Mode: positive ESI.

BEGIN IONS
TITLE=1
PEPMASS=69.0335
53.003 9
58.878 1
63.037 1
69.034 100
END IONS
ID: Ion formula C4H5O+; adduct and structure open. This ion alone may not settle the call. RT 5 s.
Assigned peaks: 53.003 C3HO+ (CH4 lost); 69.034 C4H5O+ precursor

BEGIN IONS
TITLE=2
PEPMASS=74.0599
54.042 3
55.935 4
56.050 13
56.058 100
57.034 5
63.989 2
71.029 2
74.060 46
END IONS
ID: Likely formula C3H7NO ([M+H]+, ion C3H8NO+). RT 7 s.

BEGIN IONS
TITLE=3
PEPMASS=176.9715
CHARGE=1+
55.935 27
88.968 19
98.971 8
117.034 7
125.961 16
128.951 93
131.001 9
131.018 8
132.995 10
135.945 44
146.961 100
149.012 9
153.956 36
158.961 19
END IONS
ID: Reads as inorganic or metal-containing ion. RT 9 s.

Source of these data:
Organism: Homo sapiens
Method: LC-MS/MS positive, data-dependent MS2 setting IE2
Material: plasma
Project: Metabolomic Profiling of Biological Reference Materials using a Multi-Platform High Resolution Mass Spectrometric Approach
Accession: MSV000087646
